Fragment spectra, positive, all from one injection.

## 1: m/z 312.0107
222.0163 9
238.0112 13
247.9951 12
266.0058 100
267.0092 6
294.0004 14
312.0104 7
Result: Losses from the precursor: H2O to 294.0004, CH2O2 to 266.0058, CH2O2 + H2O to 247.9951, C2H2O3 to 238.0112. Ranked ion formulas (unconfirmed): C13H7NNaO7+ (91% of fragment height); C8H11NO10P+ (87% of fragment height). If right, neutral C13H7NO7, [M+Na]+. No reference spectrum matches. Retention time: 59 s.

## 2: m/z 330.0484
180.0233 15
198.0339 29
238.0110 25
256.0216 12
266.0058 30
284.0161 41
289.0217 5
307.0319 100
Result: Likely iron adduct ion: FeC8H20NO9+. Retention time: 63 s.

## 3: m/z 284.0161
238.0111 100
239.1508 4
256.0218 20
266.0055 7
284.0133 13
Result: Losses from the precursor: CO to 256.0218, CH2O2 to 238.0111. Ranked ion formulas (unconfirmed): C10H10N3O3S2+ (91% of fragment height); C7H11NO9P+ (91% of fragment height); C12H7NNaO6+ (85% of fragment height). If right, neutral C10H9N3O3S2, [M+H]+. Assuming C10H10N3O3S2+: main product ions: 266.0055 C10H8N3O2S2+, 256.0218 C9H10N3O2S2+, 238.0111 C9H8N3OS2+. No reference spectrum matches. Retention time: 67 s.

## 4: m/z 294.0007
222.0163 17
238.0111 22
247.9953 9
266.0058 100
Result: Losses from the precursor: CO to 266.0058. Ranked ion formulas (unconfirmed): C11H8N3O3S2+ (92% of fragment height); C8H9NO9P+ (92% of fragment height); C10H9KNO7+ (92% of fragment height). If right, neutral C11H7N3O3S2, [M+H]+. Assuming C11H8N3O3S2+: fragment formulas: 266.0058 C10H8N3O2S2+, 247.9953 C10H6N3OS2+, 238.0111 C9H8N3OS2+, 222.0163 C9H8N3S2+. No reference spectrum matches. Retention time: 101 s.

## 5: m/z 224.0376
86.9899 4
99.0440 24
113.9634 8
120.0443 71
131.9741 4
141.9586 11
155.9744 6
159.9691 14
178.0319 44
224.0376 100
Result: Tentatively Dihydroaeruginoic acid, O=C(O)C1CSC(c2ccccc2O)=N1 (C10H9NO3S, [M+H]+). Retention time: 113 s.
Chance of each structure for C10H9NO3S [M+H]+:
  Dihydroaeruginoic acid, O=C(O)C1CSC(c2ccccc2O)=N1 (0.54)
  not listed (0.46)
Peak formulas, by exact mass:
  86.9899 C3H3OS+
  99.0440 C5H7O2+
  113.9634 C3NO2S+
  120.0443 C7H6NO+
  131.9741 C3H2NO3S+ loss of C7H8
  141.9586 C4NO3S+ loss of C6H10
  178.0319 C9H8NOS+ loss of CH2O2
  224.0376 C10H10NO3S+ precursor

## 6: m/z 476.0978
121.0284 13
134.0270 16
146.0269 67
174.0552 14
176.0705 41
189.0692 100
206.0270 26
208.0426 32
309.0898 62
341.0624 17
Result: C18H26N3O6S3+; most likely C18H25N3O6S3 as [M+H]+. No structure assigned. Retention time: 116 s.
Peak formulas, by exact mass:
  121.0284 C7H5O2+
  134.0270 C4H8NO2S+
  146.0269 C5H8NO2S+
  174.0552 C10H8NO2+
  176.0705 C10H10NO2+
  206.0270 C10H8NO2S+
  208.0426 C10H10NO2S+
  309.0898 C14H17N2O4S+
  341.0624 C14H17N2O4S2+

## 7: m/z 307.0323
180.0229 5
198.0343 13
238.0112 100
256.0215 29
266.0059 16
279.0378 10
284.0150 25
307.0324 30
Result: Ranked ion formulas (unconfirmed): C9H12N2O8P+ (69% of fragment height). If right, neutral C9H11N2O8P, [M+H]+. Assuming C9H12N2O8P+: fragment formulas: 279.0378 C8H12N2O7P+, 266.0059 C7H9NO8P+, 238.0112 C6H9NO7P+. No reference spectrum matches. Retention time: 119 s.

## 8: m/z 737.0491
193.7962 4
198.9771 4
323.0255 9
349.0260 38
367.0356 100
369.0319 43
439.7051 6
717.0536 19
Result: Ranked ion formulas (unconfirmed): C29H21O23+ (70% of fragment height). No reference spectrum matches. Retention time: 140 s.

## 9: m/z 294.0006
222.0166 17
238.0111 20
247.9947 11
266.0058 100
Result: Losses from the precursor: CO to 266.0058, CH2O2 to 247.9947. Ranked ion formulas (unconfirmed): C10H9KNO7+ (90% of fragment height). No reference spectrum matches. Retention time: 154 s.

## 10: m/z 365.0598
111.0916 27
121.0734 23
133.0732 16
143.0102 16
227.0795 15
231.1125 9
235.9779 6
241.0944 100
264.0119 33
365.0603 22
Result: Tentative composition C14H18N2NaO4S2+. Another ion of the same compound would help confirm this. Retention time: 155 s.
Peak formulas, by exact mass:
  111.0916 C6H11N2+
  121.0734 C5H10N2Na+
  133.0732 C6H10N2Na+
  143.0102 C7H4NaO2+
  227.0795 C11H12N2NaO2+
  231.1125 C13H15N2O2+
  241.0944 C12H14N2NaO2+
  264.0119 C10H11NNaO2S2+
  365.0603 C14H18N2NaO4S2+ precursor

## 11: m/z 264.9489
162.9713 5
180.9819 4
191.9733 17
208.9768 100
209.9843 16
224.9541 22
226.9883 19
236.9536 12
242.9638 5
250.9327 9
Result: Likely iron adduct ion: FeC9H7NO3S+. Retention time: 159 s.

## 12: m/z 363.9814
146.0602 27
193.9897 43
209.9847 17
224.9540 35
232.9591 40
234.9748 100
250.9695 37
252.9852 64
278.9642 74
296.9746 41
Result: Reads as inorganic or metal-containing ion. Retention time: 162 s.

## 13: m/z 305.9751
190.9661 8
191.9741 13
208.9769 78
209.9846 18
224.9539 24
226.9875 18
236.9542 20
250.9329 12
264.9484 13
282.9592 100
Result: Reads as inorganic or metal-containing ion. Retention time: 162 s.

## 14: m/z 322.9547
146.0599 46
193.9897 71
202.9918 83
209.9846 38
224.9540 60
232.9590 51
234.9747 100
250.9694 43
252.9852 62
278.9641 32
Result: Reads as inorganic or metal-containing ion. Retention time: 163 s.

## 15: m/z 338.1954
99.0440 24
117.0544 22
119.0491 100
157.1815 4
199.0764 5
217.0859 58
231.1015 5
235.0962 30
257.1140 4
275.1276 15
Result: Fragments with one fitting formula: 117.0544 C5H9O3+, 99.0440 C5H7O2+. Ranked ion formulas (unconfirmed): C18H28NO5+ (64% of fragment height). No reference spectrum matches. Retention time: 168 s.

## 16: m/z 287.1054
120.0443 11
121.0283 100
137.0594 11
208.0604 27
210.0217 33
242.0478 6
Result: Ranked ion formulas (unconfirmed): C12H19N2O4S+ (89% of fragment height). If right, neutral C12H18N2O4S, [M+H]+. Assuming C12H19N2O4S+: assigned ions: 242.0478 C10H12NO4S+, 210.0217 C9H8NO3S+, 208.0604 C10H10NO4+, 137.0594 C8H9O2+, 121.0283 C7H5O2+, 120.0443 C7H6NO+. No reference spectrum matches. Retention time: 174 s.

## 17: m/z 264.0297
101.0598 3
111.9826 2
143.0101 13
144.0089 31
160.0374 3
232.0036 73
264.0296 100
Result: Losses from the precursor: CH4O to 232.0036. Ranked ion formulas (unconfirmed): C10H11NNaO4S+ (87% of fragment height). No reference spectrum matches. Retention time: 174 s.

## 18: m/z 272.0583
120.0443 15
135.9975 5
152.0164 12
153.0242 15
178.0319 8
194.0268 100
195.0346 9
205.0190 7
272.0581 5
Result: Ranked ion formulas (unconfirmed): C11H14NO5S+ (100% of fragment height). If right, neutral C11H13NO5S, [M+H]+. Assuming C11H14NO5S+: main product ions: 194.0268 C9H8NO2S+, 178.0319 C9H8NOS+, 152.0164 C7H6NOS+, 120.0443 C7H6NO+. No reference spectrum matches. Retention time: 187 s.

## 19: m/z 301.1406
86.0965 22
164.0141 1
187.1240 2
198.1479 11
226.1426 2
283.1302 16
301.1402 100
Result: Losses from the precursor: H2O to 283.1302. Fragments with one fitting formula: 86.0965 C5H12N+. Often a marker: 86.0965 (leucine or isoleucine immonium); isomers are possible. Formula: undetermined. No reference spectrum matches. Retention time: 187 s.

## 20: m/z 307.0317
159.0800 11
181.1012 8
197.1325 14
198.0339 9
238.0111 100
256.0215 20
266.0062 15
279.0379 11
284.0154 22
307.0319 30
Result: Ranked ion formulas (unconfirmed): C12H11N4O2S2+ (67% of fragment height). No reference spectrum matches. Retention time: 189 s.

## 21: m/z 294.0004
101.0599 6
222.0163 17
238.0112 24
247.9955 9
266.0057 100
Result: Losses from the precursor: CO to 266.0057. Ranked ion formulas (unconfirmed): C11H8N3O3S2+ (73% of fragment height); C8H9NO9P+ (81% of fragment height). If right, neutral C11H7N3O3S2, [M+H]+. Assuming C11H8N3O3S2+: assigned ions: 266.0057 C10H8N3O2S2+, 247.9955 C10H6N3OS2+, 238.0112 C9H8N3OS2+, 222.0163 C9H8N3S2+. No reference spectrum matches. Retention time: 191 s.

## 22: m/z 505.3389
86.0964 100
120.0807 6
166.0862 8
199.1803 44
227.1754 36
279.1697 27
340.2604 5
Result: Tentatively CC(C)CC(N)C(=O)NC(CC(C)C)C(=O)NC(CC(C)C)C(=O)NC(Cc1ccccc1)C(=O)O or a related isomer (C27H44N4O5, [M+H]+). Class: Polypeptides. Retention time: 195 s.
Chance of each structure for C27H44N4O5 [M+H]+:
  CC(C)CC(N)C(=O)NC(CC(C)C)C(=O)NC(CC(C)C)C(=O)NC(Cc1ccccc1)C(=O)O (0.16)
  CCC(C)C(N)C(=O)NC(C(=O)NC(C(=O)NC(Cc1ccccc1)C(=O)O)C(C)CC)C(C)CC (0.06)
  not listed (0.78)
Peak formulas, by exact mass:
  86.0964 C5H12N+
  120.0807 C8H10N+
  166.0862 C9H12NO2+
  199.1803 C11H23N2O+
  227.1754 C12H23N2O2+
  279.1697 C15H23N2O3+

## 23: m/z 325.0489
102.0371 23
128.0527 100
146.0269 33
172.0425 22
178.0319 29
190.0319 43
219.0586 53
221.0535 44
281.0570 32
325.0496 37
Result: C14H15N2O3S2+; most likely C14H14N2O3S2 as [M+H]+. No structure assigned. What was isolated is the M+2 isotope of that ion. Retention time: 196 s.

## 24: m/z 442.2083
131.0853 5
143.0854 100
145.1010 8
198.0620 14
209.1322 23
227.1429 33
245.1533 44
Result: Fragments with one fitting formula: 145.1010 C11H13+, 143.0854 C11H11+. Formula: undetermined. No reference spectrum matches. Retention time: 197 s.

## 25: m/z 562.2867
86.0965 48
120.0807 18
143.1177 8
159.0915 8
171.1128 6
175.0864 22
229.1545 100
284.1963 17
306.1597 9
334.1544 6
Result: Fragments with one fitting formula: 171.1128 C8H15N2O2+, 159.0915 C10H11N2+, 143.1177 C7H15N2O+, 120.0807 C8H10N+, 86.0965 C5H12N+. Often a marker: 120.0807 (phenylalanine immonium), 86.0965 (leucine or isoleucine immonium); isomers are possible. Ranked ion formulas (unconfirmed): C27H40N5O8+ (96% of fragment height). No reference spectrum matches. Retention time: 199 s.

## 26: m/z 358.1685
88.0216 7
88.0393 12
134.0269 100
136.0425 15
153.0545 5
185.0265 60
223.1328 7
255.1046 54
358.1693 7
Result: C17H28NO5S+; most likely C17H27NO5S as [M+H]+. No structure assigned. Retention time: 199 s.
Peak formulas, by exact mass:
  88.0216 C3H6NS+
  88.0393 C3H6NO2+
  134.0269 C4H8NO2S+
  136.0425 C4H10NO2S+
  153.0545 C8H9O3+
  185.0265 C8H9O3S+
  223.1328 C13H19O3+
  255.1046 C13H19O3S+
  358.1693 C17H28NO5S+ precursor

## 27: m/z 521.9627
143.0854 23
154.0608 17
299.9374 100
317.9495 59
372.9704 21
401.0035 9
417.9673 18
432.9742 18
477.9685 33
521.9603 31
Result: Fragments with one fitting formula: 154.0608 C6H8N3O2+, 143.0854 C11H11+. Formula: undetermined. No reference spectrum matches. Retention time: 201 s.

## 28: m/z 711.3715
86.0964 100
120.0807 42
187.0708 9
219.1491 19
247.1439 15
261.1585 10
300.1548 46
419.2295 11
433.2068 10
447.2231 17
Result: Fragments with one fitting formula: 120.0807 C8H10N+, 86.0964 C5H12N+. Often a marker: 120.0807 (phenylalanine immonium), 86.0964 (leucine or isoleucine immonium); isomers are possible. Formula: undetermined. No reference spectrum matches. Retention time: 202 s.

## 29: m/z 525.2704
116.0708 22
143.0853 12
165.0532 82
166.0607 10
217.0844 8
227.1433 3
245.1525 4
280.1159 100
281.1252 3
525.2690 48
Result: Fragments with one fitting formula: 143.0853 C11H11+, 116.0708 C5H10NO2+. Ranked ion formulas (unconfirmed): C28H37N4O6+ (88% of fragment height). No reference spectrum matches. Retention time: 202 s.

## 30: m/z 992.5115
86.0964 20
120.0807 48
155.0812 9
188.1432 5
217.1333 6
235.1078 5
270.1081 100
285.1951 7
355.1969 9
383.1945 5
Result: Fragments with one fitting formula: 120.0807 C8H10N+, 86.0964 C5H12N+. Often a marker: 120.0807 (phenylalanine immonium), 86.0964 (leucine or isoleucine immonium); isomers are possible. Formula: undetermined. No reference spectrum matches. Retention time: 203 s.

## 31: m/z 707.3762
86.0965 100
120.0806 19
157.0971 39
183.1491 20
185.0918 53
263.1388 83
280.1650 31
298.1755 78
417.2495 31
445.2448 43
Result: C37H51N6O8+; most likely C37H50N6O8 as [M+H]+. No structure assigned. Retention time: 204 s.
Chance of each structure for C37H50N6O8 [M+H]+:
  COC(C(=O)NC1CCCNC(=O)C2CC(O)CN2C(=O)C(C)NC(=O)C(CC(C)C)NC(=O)C(Cc2ccccc2)NC1=O)c1ccccc1 (0.10)
  CC(C)CC1NC(=O)C(C)NC(=O)C2CC(O)CN2C(=O)C(C(C)C)NC(=O)C(Cc2ccc(O)cc2)NC(=O)C(Cc2ccccc2)NC1=O (in silico) (0.05)
  not listed (0.85)
Peak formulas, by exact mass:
  86.0965 C5H12N+
  120.0806 C8H10N+
  157.0971 C7H13N2O2+
  183.1491 C10H19N2O+
  185.0918 C8H13N2O3+
  263.1388 C14H19N2O3+
  280.1650 C14H22N3O3+
  298.1755 C14H24N3O4+
  445.2448 C23H33N4O5+

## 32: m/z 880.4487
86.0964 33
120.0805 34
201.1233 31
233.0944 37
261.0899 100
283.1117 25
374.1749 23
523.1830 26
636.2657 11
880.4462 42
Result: Fragments with one fitting formula: 120.0805 C8H10N+, 86.0964 C5H12N+. Often a marker: 120.0805 (phenylalanine immonium), 86.0964 (leucine or isoleucine immonium); isomers are possible. Formula: undetermined. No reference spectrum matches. Retention time: 205 s.

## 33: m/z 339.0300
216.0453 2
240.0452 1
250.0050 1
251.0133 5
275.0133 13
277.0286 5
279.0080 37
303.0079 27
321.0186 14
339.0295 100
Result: C15H13Cl2N2O3+; most likely C15H12Cl2N2O3 as [M+H]+. No structure assigned. Retention time: 206 s.
Chance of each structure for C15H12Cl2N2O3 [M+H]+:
  O=C(O)CC(O)Cc1nccc2c1[nH]c1ccc(Cl)c(Cl)c12 (in silico) (0.18)
  not listed (0.82)
Peak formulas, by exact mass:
  251.0133 C12H9Cl2N2+ loss of C3H4O3
  275.0133 C14H9Cl2N2+ loss of CH2O2 + H2O
  277.0286 C14H11Cl2N2+ loss of CH2O3
  279.0080 C13H9Cl2N2O+ loss of C2H4O2
  303.0079 C15H9Cl2N2O+ loss of 2 H2O
  321.0186 C15H11Cl2N2O2+ loss of H2O
  339.0295 C15H13Cl2N2O3+ precursor

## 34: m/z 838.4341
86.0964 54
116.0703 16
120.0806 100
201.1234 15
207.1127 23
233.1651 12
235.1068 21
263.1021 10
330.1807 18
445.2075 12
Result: Fragments with one fitting formula: 120.0806 C8H10N+, 116.0703 C5H10NO2+, 86.0964 C5H12N+. Often a marker: 120.0806 (phenylalanine immonium), 86.0964 (leucine or isoleucine immonium); isomers are possible. Formula: undetermined. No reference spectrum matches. Retention time: 206 s.

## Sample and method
Species: Pseudomonas
MS platform: Q Exactive
Fraction: 2
Study: Fractions Pseudomonas
Keywords: Bioactivity guided fractionation
